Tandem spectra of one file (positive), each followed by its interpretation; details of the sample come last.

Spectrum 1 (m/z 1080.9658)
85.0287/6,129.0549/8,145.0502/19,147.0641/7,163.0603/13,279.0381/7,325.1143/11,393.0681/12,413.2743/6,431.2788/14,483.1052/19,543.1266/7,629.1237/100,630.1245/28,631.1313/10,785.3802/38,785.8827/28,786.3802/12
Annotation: Low-mass fragments fit 129.0549 C6H9O3+, 85.0287 C4H5O2+. It comes off at 345 s.

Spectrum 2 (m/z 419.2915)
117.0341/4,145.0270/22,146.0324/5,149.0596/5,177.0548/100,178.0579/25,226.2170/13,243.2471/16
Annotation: Likely formula C24H38N2O4 ([M+H]+, ion C24H39N2O4+). It comes off at 376 s.
Peaks: 117.0341 C8H5O+ | 149.0596 C9H9O2+ | 177.0548 C10H9O3+ | 226.2170 C14H28NO+

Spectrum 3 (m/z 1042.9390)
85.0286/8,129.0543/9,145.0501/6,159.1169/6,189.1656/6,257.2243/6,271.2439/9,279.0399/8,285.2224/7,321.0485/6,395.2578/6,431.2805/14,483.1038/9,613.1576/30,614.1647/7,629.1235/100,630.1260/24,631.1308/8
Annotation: Low-mass fragments fit 159.1169 C12H15+, 85.0286 C4H5O2+. It comes off at 359 s.

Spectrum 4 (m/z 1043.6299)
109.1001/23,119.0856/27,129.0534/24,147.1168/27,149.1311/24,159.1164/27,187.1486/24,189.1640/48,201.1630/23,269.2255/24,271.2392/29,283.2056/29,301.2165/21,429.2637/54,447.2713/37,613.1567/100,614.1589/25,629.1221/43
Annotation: Low-mass fragments fit 159.1164 C12H15+, 147.1168 C11H15+, 119.0856 C9H11+. It comes off at 340 s.

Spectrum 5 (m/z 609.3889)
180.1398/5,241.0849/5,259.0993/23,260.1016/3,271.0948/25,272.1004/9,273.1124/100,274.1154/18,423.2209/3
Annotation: Tentatively COc1cc(CNC(=O)CCCCC=CC(C)C)cc(-c2cc(CNC(=O)CCCCC=CC(C)C)cc(OC)c2O)c1O (C36H52N2O6, [M+H]+). It comes off at 460 s.
Candidates for C36H52N2O6 [M+H]+, with the chance of each: COc1cc(CNC(=O)CCCCC=CC(C)C)cc(-c2cc(CNC(=O)CCCCC=CC(C)C)cc(OC)c2O)c1O (54%) | COc1c(O)ccc(CNC(=O)CCCCC=CC(C)C)c1-c1c(CNC(=O)CCCCC=CC(C)C)ccc(O)c1OC (6%) | COc1cc(CNC(=O)CCCCC=CC(C)C)cc(-c2c(CNC(=O)CCCCC=CC(C)C)ccc(O)c2OC)c1O (6%) | COc1cc(CNC(=O)CCCCC=CC(C)C)ccc1Oc1cc(CNC(=O)CCCCC=CC(C)C)cc(OC)c1O (5%) | not listed (29%)
Peaks: 241.0849 C15H13O3+ | 259.0993 C18H13NO+• | 273.1124 C16H17O4+

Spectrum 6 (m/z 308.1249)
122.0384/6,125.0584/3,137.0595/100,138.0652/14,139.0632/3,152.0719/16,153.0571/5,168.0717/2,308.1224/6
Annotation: Likely Piperine, O=C(C=CC=Cc1ccc2c(c1)OCO2)N1CCCCC1 (C17H19NO3, [M+Na]+). Likely class: Benzodioxoles. Another ion of the same compound would help confirm this. It comes off at 366 s.
Peaks: 137.0595 C8H9O2+ | 308.1224 C17H19NNaO3+ precursor

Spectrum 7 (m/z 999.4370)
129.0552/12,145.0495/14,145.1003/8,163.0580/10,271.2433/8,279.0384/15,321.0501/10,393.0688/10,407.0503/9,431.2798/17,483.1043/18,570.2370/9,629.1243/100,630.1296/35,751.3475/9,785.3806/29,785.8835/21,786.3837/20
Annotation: Low-mass fragments fit 129.0552 C6H9O3+. It comes off at 348 s.

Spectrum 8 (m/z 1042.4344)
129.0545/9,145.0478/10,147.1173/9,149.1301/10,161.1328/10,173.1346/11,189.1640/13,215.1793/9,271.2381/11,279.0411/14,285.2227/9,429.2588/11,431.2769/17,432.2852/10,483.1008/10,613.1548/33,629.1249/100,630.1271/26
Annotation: Low-mass fragments fit 161.1328 C12H17+, 147.1173 C11H15+, 129.0545 C6H9O3+. It comes off at 348 s.

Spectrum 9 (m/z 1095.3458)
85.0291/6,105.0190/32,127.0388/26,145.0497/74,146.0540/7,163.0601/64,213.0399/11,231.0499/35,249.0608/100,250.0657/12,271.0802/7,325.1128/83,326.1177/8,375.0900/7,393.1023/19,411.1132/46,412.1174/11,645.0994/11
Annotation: Low-mass fragments fit 127.0388 C6H7O3+, 85.0291 C4H5O2+. It comes off at 320 s.

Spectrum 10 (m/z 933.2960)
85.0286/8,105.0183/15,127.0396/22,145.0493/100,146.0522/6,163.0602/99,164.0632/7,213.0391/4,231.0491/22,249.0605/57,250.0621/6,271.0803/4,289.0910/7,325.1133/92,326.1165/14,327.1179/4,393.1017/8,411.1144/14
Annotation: Low-mass fragments fit 127.0396 C6H7O3+, 105.0183 C3H5O4+, 85.0286 C4H5O2+. It comes off at 328 s.

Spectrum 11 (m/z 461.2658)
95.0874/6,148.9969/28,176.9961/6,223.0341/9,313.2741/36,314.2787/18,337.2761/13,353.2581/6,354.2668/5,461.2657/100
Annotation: Tentatively CCCCCCCCCCCCCCCC(=O)OCC(O)COP(=O)(O)OCC or a related isomer (C21H43O7P, [M+Na]+). Likely class: Glycerophospholipids. It comes off at 475 s.
Candidates for C21H43O7P [M+Na]+, with the chance of each: CCCCCCCCCCCCCCCC(=O)OCC(O)COP(=O)(O)OCC (66%) | not listed (34%)
Peaks: 148.9969 C2H7NaO4P+ | 223.0341 C5H13NaO6P+ | 313.2741 C19H37O3+ | 461.2657 C21H43NaO7P+ precursor

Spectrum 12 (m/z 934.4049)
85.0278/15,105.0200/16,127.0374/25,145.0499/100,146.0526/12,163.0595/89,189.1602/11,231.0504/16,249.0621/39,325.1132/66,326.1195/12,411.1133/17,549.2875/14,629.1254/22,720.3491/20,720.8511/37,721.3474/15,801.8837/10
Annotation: Low-mass fragments fit 85.0278 C4H5O2+. It comes off at 318 s.

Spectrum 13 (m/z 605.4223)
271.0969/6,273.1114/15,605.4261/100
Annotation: Tentative composition C30H62NaO10+. Another ion of the same compound would help confirm this. It comes off at 466 s.

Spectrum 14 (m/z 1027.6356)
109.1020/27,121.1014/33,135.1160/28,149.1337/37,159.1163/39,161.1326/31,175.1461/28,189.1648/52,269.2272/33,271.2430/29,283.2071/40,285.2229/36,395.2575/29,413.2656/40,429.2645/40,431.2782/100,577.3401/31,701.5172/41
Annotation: Low-mass fragments fit 161.1326 C12H17+, 159.1163 C12H15+, 135.1160 C10H15+, 121.1014 C9H13+. It comes off at 335 s.

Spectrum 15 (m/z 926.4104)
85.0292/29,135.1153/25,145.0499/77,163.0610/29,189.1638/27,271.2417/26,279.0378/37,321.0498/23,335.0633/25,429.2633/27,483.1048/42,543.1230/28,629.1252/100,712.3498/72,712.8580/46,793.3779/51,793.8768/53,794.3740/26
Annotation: Unassigned. It comes off at 341 s.

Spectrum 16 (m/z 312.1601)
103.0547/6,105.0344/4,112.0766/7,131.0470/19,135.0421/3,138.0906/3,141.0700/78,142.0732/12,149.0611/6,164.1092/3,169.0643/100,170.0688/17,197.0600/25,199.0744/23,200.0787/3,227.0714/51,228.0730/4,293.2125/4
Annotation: Low-mass fragments fit 141.0700 C11H9+, 103.0547 C8H7+. It comes off at 397 s.

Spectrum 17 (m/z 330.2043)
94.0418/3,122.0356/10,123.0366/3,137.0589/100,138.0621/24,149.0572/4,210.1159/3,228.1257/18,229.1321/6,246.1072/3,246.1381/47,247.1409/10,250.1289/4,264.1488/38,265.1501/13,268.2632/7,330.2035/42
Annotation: Tentatively Dihydrocapsaicin, COc1cc(CNC(=O)CCCCCCC(C)C)ccc1O (C18H29NO3, [M+Na]+). Likely class: Phenols. It comes off at 387 s.
Candidates for C18H29NO3 [M+Na]+, with the chance of each: Dihydrocapsaicin, COc1cc(CNC(=O)CCCCCCC(C)C)ccc1O (59%) | n-vanillyldecanamide, CCCCCCCCCC(=O)NCc1ccc(O)c(OC)c1 (13%) | N-[(4-hydroxy-3-methoxyphenyl)methyl]-7-methylnonanamide, CCC(C)CCCCCC(=O)NCc1ccc(O)c(OC)c1 (4%) | not listed (24%)
Peaks: 122.0356 C7H6O2+• | 137.0589 C8H9O2+ | 330.2035 C18H29NNaO3+ precursor

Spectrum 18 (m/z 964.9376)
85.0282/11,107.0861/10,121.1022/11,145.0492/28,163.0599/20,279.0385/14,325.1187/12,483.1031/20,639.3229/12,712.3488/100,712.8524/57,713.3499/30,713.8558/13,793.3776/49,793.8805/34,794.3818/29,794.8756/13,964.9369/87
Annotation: Low-mass fragments fit 107.0861 C8H11+, 85.0282 C4H5O2+. It comes off at 327 s.

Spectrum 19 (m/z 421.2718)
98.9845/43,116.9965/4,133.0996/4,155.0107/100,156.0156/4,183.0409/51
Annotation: Tentative composition C21H42O6P+. It comes off at 475 s.
Peaks: 98.9845 H4O4P+ | 155.0107 C3H8O5P+ | 183.0409 C5H12O5P+

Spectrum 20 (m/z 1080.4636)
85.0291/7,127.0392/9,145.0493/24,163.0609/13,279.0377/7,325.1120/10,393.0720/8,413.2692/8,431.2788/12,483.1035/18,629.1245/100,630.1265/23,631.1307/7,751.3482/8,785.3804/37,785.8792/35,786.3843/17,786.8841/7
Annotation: Low-mass fragments fit 127.0392 C6H7O3+, 85.0291 C4H5O2+. It comes off at 333 s.

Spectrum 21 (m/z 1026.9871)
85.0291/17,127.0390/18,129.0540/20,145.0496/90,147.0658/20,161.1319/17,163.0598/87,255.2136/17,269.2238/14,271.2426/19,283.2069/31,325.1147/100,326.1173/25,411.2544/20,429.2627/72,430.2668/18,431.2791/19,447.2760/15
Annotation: Low-mass fragments fit 161.1319 C12H17+, 145.0496 C6H9O4+, 127.0390 C6H7O3+, 85.0291 C4H5O2+. It comes off at 319 s.

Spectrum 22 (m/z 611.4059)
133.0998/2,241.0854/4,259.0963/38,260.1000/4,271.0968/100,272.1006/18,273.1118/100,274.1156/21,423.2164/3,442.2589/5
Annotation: Likely 6'',7''-dihydro-5',5'''-dicapsaicin, COc1cc(CNC(=O)CCCCC=CC(C)C)cc(-c2cc(CNC(=O)CCCCCCC(C)C)cc(OC)c2O)c1O (C36H54N2O6, [M+H]+). Likely class: Benzene and substituted derivatives. It comes off at 472 s.
Candidates for C36H54N2O6 [M+H]+, with the chance of each: 6'',7''-dihydro-5',5'''-dicapsaicin, COc1cc(CNC(=O)CCCCC=CC(C)C)cc(-c2cc(CNC(=O)CCCCCCC(C)C)cc(OC)c2O)c1O (72%) | not listed (28%)
Peaks: 259.0963 C15H15O4+ | 271.0968 C16H15O4+ | 273.1118 C16H17O4+ | 442.2589 C26H36NO5+

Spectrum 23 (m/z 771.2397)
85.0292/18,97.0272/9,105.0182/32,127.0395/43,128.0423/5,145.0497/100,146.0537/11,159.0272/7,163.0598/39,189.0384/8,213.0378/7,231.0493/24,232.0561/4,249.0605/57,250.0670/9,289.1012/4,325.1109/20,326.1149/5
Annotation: Low-mass fragments fit 127.0395 C6H7O3+, 105.0182 C3H5O4+. It comes off at 341 s.

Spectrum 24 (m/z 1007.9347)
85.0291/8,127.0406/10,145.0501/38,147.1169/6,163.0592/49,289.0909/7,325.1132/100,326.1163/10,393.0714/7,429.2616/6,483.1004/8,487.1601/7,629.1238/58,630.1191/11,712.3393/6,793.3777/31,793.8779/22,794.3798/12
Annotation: Low-mass fragments fit 147.1169 C11H15+, 85.0291 C4H5O2+. It comes off at 323 s.

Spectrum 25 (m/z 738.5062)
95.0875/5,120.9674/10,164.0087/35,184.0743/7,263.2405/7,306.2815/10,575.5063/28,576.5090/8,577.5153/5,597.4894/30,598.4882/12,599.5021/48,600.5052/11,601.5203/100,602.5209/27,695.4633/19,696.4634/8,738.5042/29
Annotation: Tentative composition C39H74NNaO8P+. Likely class: Glycerophospholipids. It comes off at 526 s.
Peaks: 164.0087 C2H8NNaO4P+ | 577.5153 C35H70NaO4+ | 599.5021 C37H68NaO4+ | 695.4633 C37H69NaO8P+ (loss of C2H5N) | 738.5042 C39H74NNaO8P+ precursor

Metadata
Source given for the study: food metagenome
Acquired on: maXis
Material: jalapeno
Method: dilution 1x
Project: GFOP - subsets - Qemistree
